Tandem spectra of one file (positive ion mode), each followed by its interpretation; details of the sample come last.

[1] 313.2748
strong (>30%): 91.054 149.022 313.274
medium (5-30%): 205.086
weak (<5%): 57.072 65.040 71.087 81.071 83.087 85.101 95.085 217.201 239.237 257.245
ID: The ion is C19H37O3+. Possibly formed in the source. It comes off at 8.4 min.

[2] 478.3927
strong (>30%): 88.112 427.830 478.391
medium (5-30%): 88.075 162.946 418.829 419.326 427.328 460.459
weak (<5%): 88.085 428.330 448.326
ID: Best ion formula, uncertain: C29H52NO4+. This scan alone may not settle the call. (p = 0.86). It comes off at 8.4 min.
Annotated peaks: 478.391 C29H52NO4+ precursor; 88.112 C5H14N+; 88.075 C4H10NO+

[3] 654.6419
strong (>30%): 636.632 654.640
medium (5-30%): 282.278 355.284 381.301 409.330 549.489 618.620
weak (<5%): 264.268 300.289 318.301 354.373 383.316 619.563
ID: A weak lead: Cer 41:0;O3, C41H83NO4, [M+H]+. (p = 0.68). It comes off at 8.5 min.
Annotated peaks: 654.640 C41H84NO4+ precursor; 636.632 C41H82NO3+ loss of H2O; 618.620 C41H80NO2+ loss of 2 H2O; 355.284 C21H39O4+; 354.373 C23H48NO+; 318.301 C18H40NO3+; 300.289 C18H38NO2+; 282.278 C18H36NO+; 264.268 C18H34N+

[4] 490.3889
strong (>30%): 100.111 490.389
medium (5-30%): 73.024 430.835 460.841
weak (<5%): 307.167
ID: Small ions: 100.111 C6H14N+. Ranked ion formulas (unconfirmed): C30H52NO4+ 0.18. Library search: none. It comes off at 8.5 min.

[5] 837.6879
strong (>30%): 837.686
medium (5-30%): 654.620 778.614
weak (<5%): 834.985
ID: Likely the lipid SM 42:1;O2 (C47H95N2O6P, [M+Na]+). (p = 0.84). It comes off at 8.5 min.
Annotated peaks: 837.686 C47H95N2NaO6P+ precursor; 778.614 C44H86NNaO6P+ loss of C3H9N

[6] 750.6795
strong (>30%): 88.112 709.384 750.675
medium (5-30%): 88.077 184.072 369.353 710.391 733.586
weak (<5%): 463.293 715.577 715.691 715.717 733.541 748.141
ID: Small ions: 88.112 C5H14N+, 88.077 C4H10NO+. No formula scored well. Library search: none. It comes off at 9.1 min.

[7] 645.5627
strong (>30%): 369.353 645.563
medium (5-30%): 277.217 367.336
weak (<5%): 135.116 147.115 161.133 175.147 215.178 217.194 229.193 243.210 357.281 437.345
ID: A weak lead: CE 18:4, C45H72O2, [M+H]+. (p = 0.60). It comes off at 9.1 min.
Annotated peaks: 645.563 C45H73O2+ precursor; 369.353 C27H45+; 367.336 C27H43+; 277.217 C18H29O2+; 161.133 C12H17+; 135.116 C10H15+

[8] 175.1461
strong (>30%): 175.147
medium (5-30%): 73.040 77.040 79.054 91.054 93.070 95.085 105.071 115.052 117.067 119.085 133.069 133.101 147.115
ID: Mass differences fit C2H4 to 147.115. Small ions: 95.085 C7H11+, 93.070 C7H9+, 79.054 C6H7+, 73.040 C2H5N2O+. No formula scored well. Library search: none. It comes off at 9.2 min.

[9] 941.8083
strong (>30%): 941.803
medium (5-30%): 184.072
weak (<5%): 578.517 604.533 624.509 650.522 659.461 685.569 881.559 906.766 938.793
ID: Best ion formula, uncertain: C55H110N2O7P+. (p = 0.59). It comes off at 9.3 min.
Possible structures for C55H109N2O7P [M+H]+ (probability): CCCCCCCCCCCC=CC(OC(=O)CCCCCCCCCCCCCCC)C(COP(=O)([O-])OCC[N+](C)(C)C)NC(=O)CCCCCCCCCCCCCCCCC: 7%; CCCCCCCCCCCCCC=CC(OC(=O)CCCCCCCCCCCCCCC)C(COP(=O)([O-])OCC[N+](C)(C)C)NC(=O)CCCCCCCCCCCCCCC: 4%; none of these: 89%
Annotated peaks: 941.803 C55H110N2O7P+ precursor; 906.766 C55H105NO6P+ loss of H2O + NH3; 624.509 C37H71NO4P+; 578.517 C36H68NO4+; 184.072 C5H15NO4P+

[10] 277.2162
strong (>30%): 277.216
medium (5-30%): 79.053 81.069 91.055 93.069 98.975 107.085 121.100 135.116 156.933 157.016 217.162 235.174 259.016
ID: The ion is C18H29O2+. It comes off at 9.5 min.

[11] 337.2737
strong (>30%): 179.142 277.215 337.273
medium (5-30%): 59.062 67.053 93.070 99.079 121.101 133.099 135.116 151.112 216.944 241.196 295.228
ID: Likely the lipid FA 21:3;O (C21H36O3, [M+H]+). (p = 0.78). It comes off at 9.5 min.
Annotated peaks: 337.273 C21H37O3+ precursor; 295.228 C18H31O3+ loss of C3H6; 277.215 C18H29O2+ loss of C3H8O; 241.196 C18H25+ loss of C3H12O3; 179.142 C12H19O+; 151.112 C10H15O+; 135.116 C10H15+; 121.101 C9H13+; 99.079 C6H11O+; 93.070 C7H9+; 67.053 C5H7+

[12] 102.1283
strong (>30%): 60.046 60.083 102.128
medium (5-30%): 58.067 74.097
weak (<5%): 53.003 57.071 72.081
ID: Best ion formula, uncertain: C6H16N+. Some main peaks are unassigned, so the spectrum may be mixed. It comes off at 9.6 min.

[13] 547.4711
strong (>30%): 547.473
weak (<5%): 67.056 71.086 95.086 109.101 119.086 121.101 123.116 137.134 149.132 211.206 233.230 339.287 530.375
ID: Best ion formula, uncertain: C35H63O4+. This scan alone may not settle the call. (p = 0.73). It comes off at 9.9 min.
Annotated peaks: 547.473 C35H63O4+ precursor; 339.287 C21H39O3+; 211.206 C14H27O+; 149.132 C11H17+; 123.116 C9H15+; 121.101 C9H13+; 119.086 C9H11+; 109.101 C8H13+; 95.086 C7H11+; 71.086 C5H11+

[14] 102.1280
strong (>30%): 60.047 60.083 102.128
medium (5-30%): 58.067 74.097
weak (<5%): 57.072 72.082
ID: Best ion formula, uncertain: C6H16N+. Some main peaks are unassigned, so the spectrum may be mixed. It comes off at 10.0 min.

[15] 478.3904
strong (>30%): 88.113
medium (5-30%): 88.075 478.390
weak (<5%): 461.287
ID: Best ion formula, uncertain: C29H52NO4+. Likely class: Steroids and steroid derivatives. (p = 0.63). It comes off at 10.0 min.
Annotated peaks: 478.390 C29H52NO4+ precursor; 88.113 C5H14N+; 88.075 C4H10NO+

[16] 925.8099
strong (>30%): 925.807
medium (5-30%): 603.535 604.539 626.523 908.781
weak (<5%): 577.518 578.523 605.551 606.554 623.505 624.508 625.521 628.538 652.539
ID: Best ion formula, uncertain: C59H106NO6+. It comes off at 10.4 min.

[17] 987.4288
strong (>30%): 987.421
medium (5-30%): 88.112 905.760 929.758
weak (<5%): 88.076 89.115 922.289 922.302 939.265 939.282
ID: Small ions: 88.112 C5H14N+, 88.076 C4H10NO+. No formula scored well. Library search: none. It comes off at 10.5 min.

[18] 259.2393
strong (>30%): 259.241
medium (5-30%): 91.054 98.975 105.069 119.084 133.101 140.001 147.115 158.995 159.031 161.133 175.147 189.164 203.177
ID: Small ions: 133.101 C10H13+. No formula scored well. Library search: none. It comes off at 10.6 min.

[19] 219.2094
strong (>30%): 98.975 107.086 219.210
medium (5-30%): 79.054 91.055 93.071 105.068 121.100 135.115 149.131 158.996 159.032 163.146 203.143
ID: Best ion formula, uncertain: C16H27+. It comes off at 10.7 min.

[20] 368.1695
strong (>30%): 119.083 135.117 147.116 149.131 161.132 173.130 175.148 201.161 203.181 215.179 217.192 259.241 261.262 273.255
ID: Small ions: 135.117 C10H15+. No formula scored well. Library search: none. It comes off at 10.7 min.

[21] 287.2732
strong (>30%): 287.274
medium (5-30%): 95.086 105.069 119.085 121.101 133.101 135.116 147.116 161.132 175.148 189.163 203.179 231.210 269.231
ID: Best ion formula, uncertain: C21H35+. (p = 0.54). It comes off at 10.8 min.
Possible structures for C21H34 [M+H]+ (probability): C=C1CCC2(C)C(C3C(C)CCC13)C2(C)CCC=C(C)C: 8%; henicosa-3,6,9,12,15-pentaene, CCC=CCC=CCC=CCC=CCC=CCCCCC: 7%; none of these: 85%
Annotated peaks: 287.274 C21H35+ precursor; 231.210 C17H27+ loss of C4H8; 203.179 C15H23+ loss of C6H12; 189.163 C14H21+ loss of C7H14; 175.148 C13H19+; 161.132 C12H17+; 147.116 C11H15+; 135.116 C10H15+; 133.101 C10H13+; 121.101 C9H13+; 119.085 C9H11+; 105.069 C8H9+; 95.086 C7H11+

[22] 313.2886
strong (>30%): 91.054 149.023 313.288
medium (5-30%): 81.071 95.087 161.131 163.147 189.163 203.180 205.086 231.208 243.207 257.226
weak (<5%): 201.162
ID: Mass differences fit C4H8 to 257.226. Small ions: 95.087 C7H11+. No formula scored well. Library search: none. It comes off at 11.0 min.

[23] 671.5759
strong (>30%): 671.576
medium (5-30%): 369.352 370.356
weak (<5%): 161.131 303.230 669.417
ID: A weak lead: CE 18:2, C45H76O2, [M+Na]+. (p = 0.54). It comes off at 11.2 min.
Annotated peaks: 671.576 C45H76NaO2+ precursor; 369.352 C27H45+

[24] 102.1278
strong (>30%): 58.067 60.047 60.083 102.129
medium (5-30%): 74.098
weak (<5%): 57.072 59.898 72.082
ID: Best ion formula, uncertain: C6H16N+. It comes off at 11.3 min.

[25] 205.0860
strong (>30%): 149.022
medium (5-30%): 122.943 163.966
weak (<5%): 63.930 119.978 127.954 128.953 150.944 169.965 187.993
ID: Likely Monobutyl phthalate, CCCCOC(=O)c1ccccc1C(=O)O or a close isomer (C12H14O4, [M+H-H2O]+). Likely class: Benzene and substituted derivatives. (p = 0.83). It comes off at 11.4 min.
Possible structures for C12H14O4 [M+H-H2O]+ (probability): Monobutyl phthalate, CCCCOC(=O)c1ccccc1C(=O)O: 39%; none of these: 61%
Annotated peaks: 149.022 C8H5O3+ loss of C4H8

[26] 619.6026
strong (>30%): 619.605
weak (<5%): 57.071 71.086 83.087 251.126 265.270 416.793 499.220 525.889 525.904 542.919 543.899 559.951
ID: Small ions: 71.086 C5H11+, 57.071 C4H9+. No formula scored well. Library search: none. It comes off at 11.5 min.

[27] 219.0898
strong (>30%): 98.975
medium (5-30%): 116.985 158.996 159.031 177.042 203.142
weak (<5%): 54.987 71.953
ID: Likely metal adduct ion. (p = 0.71). It comes off at 11.8 min.

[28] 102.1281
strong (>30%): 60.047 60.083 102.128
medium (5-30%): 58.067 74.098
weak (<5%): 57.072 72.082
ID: Best ion formula, uncertain: C6H16N+. Some main peaks are unassigned, so the spectrum may be mixed. It comes off at 11.8 min.

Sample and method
Organism: Ovis aries
Dose: low
Material: plasma
Treatment: gestational BPA
Dataset: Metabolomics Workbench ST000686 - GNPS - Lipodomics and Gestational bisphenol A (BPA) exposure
